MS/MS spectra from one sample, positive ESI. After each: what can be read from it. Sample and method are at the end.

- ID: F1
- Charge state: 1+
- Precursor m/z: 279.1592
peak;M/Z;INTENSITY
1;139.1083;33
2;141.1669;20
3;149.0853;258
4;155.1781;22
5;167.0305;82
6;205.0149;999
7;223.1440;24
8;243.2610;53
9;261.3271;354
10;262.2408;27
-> The ion is C16H23O4+. A better scan would help confirm this. Some main peaks are unassigned, so the spectrum may be mixed. Eluted at 21.4 min.

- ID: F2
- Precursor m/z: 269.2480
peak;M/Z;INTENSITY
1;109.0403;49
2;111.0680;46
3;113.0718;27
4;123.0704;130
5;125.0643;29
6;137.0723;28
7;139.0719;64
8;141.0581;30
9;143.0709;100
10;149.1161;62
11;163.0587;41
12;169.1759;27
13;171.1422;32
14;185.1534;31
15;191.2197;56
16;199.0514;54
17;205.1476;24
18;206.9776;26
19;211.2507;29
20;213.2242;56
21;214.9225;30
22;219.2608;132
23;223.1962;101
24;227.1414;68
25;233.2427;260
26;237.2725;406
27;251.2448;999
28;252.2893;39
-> The ion is C17H33O2+. A better scan would help confirm this. Some main peaks are unassigned, so the spectrum may be mixed. Eluted at 21.6 min.

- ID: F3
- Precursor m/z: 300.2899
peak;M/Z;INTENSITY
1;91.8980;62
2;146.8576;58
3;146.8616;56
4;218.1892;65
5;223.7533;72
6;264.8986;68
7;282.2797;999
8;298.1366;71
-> A weak lead: SPB 18:1;O2, C18H37NO2, [M+H]+. Estimated probability 0.53. Eluted at 21.2 min.
Fragment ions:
- 282.2797 = C18H36NO+

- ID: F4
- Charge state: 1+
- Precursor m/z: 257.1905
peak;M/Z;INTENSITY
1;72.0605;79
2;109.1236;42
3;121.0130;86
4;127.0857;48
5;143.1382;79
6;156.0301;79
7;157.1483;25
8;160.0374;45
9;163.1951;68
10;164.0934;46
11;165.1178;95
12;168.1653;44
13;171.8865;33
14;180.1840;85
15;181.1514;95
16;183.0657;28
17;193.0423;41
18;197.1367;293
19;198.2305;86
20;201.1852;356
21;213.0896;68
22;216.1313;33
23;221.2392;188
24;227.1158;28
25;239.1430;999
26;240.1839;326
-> Ion formula probably C18H25O+. A better scan would help confirm this. Some main peaks are unassigned, so the spectrum may be mixed. Eluted at 21.1 min.

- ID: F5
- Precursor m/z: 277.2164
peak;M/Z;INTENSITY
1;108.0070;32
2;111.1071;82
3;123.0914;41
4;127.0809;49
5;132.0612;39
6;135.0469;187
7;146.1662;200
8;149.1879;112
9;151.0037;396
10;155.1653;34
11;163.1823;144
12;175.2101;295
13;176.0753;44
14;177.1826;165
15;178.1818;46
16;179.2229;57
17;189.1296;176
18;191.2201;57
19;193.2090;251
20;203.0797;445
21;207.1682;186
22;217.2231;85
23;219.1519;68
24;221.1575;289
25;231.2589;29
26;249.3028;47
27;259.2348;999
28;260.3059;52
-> The ion is C18H29O2+. A better scan would help confirm this. Some main peaks are unassigned, so the spectrum may be mixed. Eluted at 21.5 min.

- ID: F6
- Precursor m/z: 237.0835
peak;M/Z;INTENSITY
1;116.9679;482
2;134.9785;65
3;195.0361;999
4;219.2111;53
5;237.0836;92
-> Reads as calcium adduct ion (CaC8H21O3S+). Estimated probability 0.93. Eluted at 21.3 min.

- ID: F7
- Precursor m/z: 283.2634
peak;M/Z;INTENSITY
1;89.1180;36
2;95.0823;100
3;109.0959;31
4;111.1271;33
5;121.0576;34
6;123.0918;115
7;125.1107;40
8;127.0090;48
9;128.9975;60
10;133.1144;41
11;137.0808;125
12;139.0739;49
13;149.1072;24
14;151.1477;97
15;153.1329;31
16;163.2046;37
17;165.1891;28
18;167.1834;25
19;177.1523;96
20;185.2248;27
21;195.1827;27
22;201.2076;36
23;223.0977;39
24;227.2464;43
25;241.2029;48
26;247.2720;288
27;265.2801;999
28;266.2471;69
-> Ion formula probably C18H35O2+. Some main peaks are unassigned, so the spectrum may be mixed. Eluted at 20.9 min.

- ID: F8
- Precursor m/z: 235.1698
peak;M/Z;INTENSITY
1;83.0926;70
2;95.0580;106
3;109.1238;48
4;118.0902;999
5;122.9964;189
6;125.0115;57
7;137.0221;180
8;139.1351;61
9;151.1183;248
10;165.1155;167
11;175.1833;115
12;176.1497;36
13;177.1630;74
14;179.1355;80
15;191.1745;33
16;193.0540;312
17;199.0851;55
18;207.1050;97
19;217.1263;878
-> Ion formula probably C15H23O2+. A better scan would help confirm this. Some main peaks are unassigned, so the spectrum may be mixed. Eluted at 21.1 min.

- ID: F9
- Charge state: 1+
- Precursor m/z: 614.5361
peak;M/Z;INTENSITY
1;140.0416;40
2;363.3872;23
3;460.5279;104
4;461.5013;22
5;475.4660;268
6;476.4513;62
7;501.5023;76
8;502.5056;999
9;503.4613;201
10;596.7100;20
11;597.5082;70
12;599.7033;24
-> Ion formula probably C36H72NO6+. A better scan would help confirm this. Eluted at 21.3 min.

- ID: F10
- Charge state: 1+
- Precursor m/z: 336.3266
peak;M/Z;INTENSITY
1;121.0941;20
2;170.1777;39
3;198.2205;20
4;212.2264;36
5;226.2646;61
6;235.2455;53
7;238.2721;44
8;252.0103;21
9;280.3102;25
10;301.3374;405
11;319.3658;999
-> The ion is C22H42NO+. A better scan would help confirm this. Some main peaks are unassigned, so the spectrum may be mixed. Eluted at 21.0 min.

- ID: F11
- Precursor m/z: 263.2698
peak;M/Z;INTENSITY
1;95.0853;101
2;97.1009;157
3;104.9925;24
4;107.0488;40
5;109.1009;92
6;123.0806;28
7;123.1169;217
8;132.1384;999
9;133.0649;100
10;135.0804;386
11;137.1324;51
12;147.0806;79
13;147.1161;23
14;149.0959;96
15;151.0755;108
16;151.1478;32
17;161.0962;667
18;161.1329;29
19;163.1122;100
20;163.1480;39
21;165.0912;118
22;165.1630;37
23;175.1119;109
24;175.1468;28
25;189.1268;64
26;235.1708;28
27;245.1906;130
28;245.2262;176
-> Ion formula probably C14H35N2O2+. A better scan would help confirm this. Eluted at 21.3 min.

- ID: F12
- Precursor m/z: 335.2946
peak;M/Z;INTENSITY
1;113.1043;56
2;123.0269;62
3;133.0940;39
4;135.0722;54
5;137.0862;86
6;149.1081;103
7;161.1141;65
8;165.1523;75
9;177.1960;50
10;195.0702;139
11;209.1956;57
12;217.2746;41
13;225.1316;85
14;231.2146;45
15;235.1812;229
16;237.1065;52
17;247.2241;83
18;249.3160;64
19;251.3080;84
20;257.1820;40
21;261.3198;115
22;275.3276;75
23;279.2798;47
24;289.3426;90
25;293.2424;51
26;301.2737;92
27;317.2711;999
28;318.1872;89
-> The ion is C22H39O2+. A better scan would help confirm this. Some main peaks are unassigned, so the spectrum may be mixed. Eluted at 21.6 min.

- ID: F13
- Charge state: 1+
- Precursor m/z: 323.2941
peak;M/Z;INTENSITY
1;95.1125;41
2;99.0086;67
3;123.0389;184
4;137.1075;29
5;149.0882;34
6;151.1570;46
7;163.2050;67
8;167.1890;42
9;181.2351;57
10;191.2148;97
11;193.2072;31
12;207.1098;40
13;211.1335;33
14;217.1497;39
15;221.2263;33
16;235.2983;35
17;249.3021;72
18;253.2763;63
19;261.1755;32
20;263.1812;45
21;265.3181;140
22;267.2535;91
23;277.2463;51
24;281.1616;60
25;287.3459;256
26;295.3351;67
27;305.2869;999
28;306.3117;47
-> The ion is C21H39O2+. A better scan would help confirm this. Eluted at 21.5 min.

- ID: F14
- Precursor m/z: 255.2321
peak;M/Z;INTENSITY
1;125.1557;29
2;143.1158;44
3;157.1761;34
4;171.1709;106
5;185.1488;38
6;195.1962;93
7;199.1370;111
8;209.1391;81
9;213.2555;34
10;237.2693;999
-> The ion is C16H31O2+. A better scan would help confirm this. Some main peaks are unassigned, so the spectrum may be mixed. Eluted at 21.6 min.

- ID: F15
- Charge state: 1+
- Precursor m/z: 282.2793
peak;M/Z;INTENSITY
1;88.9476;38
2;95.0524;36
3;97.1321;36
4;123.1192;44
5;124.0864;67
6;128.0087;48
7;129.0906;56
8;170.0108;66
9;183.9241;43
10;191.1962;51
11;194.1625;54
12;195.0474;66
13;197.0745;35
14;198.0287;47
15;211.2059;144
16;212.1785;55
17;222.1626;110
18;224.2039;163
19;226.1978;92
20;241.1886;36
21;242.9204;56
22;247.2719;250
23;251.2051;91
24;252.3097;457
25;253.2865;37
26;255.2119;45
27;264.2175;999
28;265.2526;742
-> Ion formula probably C18H36NO+. Some main peaks are unassigned, so the spectrum may be mixed. Eluted at 21.1 min.

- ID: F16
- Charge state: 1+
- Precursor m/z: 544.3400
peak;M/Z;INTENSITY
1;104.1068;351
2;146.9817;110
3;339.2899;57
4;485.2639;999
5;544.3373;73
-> Probably LPC 20:4, C28H50NO7P, as [M+H]+. Estimated probability 0.87. Eluted at 21.0 min.
Fragment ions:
- 544.3373 = C28H51NO7P+ (precursor)
- 485.2639 = C25H42O7P+
- 339.2899 = C21H39O3+
- 104.1068 = C5H14NO+

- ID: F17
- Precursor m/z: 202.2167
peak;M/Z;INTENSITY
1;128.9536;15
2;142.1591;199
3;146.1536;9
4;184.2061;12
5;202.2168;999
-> Ion C12H28NO+, likely [M+H]+ of C12H27NO; structure open. Estimated probability 0.87. Eluted at 20.9 min.
Fragment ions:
- 202.2168 = C12H28NO+ (precursor)
- 184.2061 = C12H26N+
- 146.1536 = C8H20NO+
- 142.1591 = C9H20N+

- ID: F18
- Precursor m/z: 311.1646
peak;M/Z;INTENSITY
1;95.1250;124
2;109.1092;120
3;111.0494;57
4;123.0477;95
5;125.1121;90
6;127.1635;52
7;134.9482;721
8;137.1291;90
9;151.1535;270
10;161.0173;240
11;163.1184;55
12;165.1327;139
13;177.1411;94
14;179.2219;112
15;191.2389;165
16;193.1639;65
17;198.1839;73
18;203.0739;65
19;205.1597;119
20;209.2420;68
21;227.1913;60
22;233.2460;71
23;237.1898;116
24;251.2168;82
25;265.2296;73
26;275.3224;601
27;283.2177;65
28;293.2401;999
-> The ion is C20H23O3+. A better scan would help confirm this. Some main peaks are unassigned, so the spectrum may be mixed. Eluted at 21.0 min.

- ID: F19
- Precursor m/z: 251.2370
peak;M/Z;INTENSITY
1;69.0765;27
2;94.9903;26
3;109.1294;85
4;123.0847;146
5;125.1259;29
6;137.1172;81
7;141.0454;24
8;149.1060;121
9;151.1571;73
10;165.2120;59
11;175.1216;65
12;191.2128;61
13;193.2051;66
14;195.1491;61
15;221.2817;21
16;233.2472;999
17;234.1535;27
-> The ion is C17H31O+. A better scan would help confirm this. Some main peaks are unassigned, so the spectrum may be mixed. Eluted at 21.7 min.

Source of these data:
Species: Homo sapiens
Mass spectrometer: LTQ Orbitrap Velos
Study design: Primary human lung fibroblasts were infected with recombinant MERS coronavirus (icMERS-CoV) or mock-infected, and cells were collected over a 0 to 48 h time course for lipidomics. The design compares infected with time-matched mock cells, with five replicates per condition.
Preparation in this study: MPLEx chloroform/methanol extraction of cells; lipid (organic) phase dried and analysed by LC-MS/MS on an LTQ Orbitrap Velos, HSS T3 column, positive mode.
Method: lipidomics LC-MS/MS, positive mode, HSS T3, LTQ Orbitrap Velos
Treatment: mock infection (no virus)
Material: primary lung fibroblasts
Time: 12 h
Data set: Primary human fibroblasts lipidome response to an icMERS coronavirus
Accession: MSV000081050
